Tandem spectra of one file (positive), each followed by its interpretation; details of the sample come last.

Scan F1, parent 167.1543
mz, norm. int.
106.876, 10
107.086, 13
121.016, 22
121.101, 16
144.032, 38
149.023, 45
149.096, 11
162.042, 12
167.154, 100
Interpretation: Ion formula probably C10H19N2+. This spectrum alone may not be enough to confirm it. The spectrum may be mixed. RT = 6 s Collision energy 30.

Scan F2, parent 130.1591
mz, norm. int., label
60.045, 7, 
74.097, 5, C4H12N+ (loss of C4H8)
84.045, 9, 
84.081, 11, 
86.097, 4, C5H12N+ (loss of C3H8)
88.077, 3, 
88.113, 44, C5H14N+ (loss of C3H6)
116.853, 3, 
130.159, 100, C8H20N+ (precursor)
Interpretation: Composition C8H20N+; not identified further. Likely class: Organonitrogen compounds. A better scan would help confirm this. RT = 8 s Collision energy 30.

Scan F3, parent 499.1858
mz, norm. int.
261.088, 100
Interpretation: Likely 4-(2-Hydroxyethyl)-1-piperazineethanesulfonic acid, O=S(=O)(O)CCN1CCN(CCO)CC1 (C8H18N2O4S, [2M+Na]+). Likely class: Diazinanes. This ion alone may not settle the call. RT = 14 s Collision energy 30.

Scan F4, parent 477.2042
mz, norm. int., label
131.118, 2, 
239.106, 100, C14H13N3O+•
299.043, 2, 
Interpretation: Composition C16H37N4O8S2+; not identified further. Likely class: Diazinanes. RT = 15 s Collision energy 30.

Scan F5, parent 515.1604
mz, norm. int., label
58.947, 2, 
68.043, 1, 
68.098, 1, 
86.958, 2, 
96.922, 4, 
104.993, 40, 
112.896, 100, 
114.893, 4, 
116.891, 2, 
136.940, 7, 
177.883, 1, 
180.904, 4, 
186.995, 52, 
196.878, 5, 
207.013, 3, 
218.943, 2, 
268.832, 2, 
268.915, 2, 
268.998, 22, 
276.901, 3, 
277.061, 17, 
283.070, 16, 
299.044, 47, C5H16KN4O6S+
299.070, 1, 
301.043, 6, C9H17O7S2+
315.017, 6, 
317.014, 2, 
431.804, 2, 
Interpretation: Composition C16H36KN4O8S2+; not identified further. This ion alone may not settle the call. RT = 16 s Collision energy 30.

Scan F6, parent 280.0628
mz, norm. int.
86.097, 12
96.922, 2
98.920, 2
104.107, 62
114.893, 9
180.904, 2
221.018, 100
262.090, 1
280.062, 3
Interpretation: Unassigned. RT = 16 s Collision energy 30.

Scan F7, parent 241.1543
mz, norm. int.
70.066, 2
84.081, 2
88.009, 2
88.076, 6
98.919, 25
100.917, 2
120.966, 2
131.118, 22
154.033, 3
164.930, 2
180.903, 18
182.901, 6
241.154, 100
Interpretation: Composition C12H21N2O3+; not identified further. A better scan would help confirm this. RT = 16 s Collision energy 30.

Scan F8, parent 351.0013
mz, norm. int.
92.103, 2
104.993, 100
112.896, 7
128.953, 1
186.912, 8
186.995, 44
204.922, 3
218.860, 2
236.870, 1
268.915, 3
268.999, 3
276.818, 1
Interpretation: Likely salt cluster ion: C8H12O8Na5+. RT = 19 s Collision energy 30.

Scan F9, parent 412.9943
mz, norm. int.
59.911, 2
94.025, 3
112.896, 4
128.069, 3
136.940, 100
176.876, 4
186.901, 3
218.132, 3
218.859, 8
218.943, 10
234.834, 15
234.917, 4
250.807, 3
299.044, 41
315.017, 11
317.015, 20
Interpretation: Likely inorganic or metal-containing ion. RT = 21 s Collision energy 30.

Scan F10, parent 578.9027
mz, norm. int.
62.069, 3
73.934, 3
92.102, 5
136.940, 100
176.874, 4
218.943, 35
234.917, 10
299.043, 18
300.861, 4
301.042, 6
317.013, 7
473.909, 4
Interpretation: Likely inorganic or metal-containing ion. RT = 21 s Collision energy 30.

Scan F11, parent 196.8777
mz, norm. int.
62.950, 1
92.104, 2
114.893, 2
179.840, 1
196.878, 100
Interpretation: Likely inorganic or metal-containing ion. RT = 22 s Collision energy 30.

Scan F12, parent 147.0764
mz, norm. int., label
56.050, 2, 
58.066, 4, C3H8N+ (loss of C2H3NO3)
84.045, 92, C4H6NO+ (loss of CH5NO2)
84.081, 88, 
98.008, 2, 
98.084, 2, 
99.092, 16, 
100.076, 3, 
101.071, 9, C4H9N2O+ (loss of CH2O2)
102.092, 2, 
112.100, 7, 
112.871, 2, 
129.102, 3, 
130.050, 100, C5H8NO3+ (loss of NH3)
130.086, 44, 
147.076, 8, C5H11N2O3+ (precursor)
Interpretation: Likely Glutamine, NC(=O)CCC(N)C(=O)O (C5H10N2O3, [M+H]+). Likely class: Carboxylic acids and derivatives. The spectrum may be mixed. RT = 22 s Collision energy 30.
Chance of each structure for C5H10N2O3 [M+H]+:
  Glutamine, NC(=O)CCC(N)C(=O)O: 0.79
  not listed: 0.21

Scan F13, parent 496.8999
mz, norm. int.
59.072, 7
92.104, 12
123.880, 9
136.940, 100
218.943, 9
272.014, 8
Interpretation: Likely inorganic or metal-containing ion. RT = 24 s Collision energy 30.

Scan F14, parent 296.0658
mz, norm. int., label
50.018, 11, 
50.951, 12, 
92.104, 53, 
104.107, 100, C5H14NO+ choline
208.156, 15, 
236.993, 35, C5H11KO6P+ (loss of C3H9N)
296.065, 23, C8H20KNO6P+ (precursor)
Interpretation: Likely Glycero-3-phosphocholine, C[N+](C)(C)CCOP(=O)([O-])OCC(O)CO (C8H20NO6P, [M+K]+). Likely class: Glycerophospholipids. This ion alone may not settle the call. RT = 24 s Collision energy 30.

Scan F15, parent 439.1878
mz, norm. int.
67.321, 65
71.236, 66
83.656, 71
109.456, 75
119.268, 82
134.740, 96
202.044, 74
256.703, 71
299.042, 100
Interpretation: Composition C24H32KO5+; not identified further. This ion alone may not settle the call. Some main peaks are unassigned, so the spectrum may be mixed. RT = 25 s Collision energy 30.

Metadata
Source: Homo sapiens
Instrument: Thermo Q Exactive Orbitrap
Material: cultured CD34+-derived reticulocytes
Extract: MeOH:MeCN:H2O (5:3:2)
Method: lipidomics, positive mode
Data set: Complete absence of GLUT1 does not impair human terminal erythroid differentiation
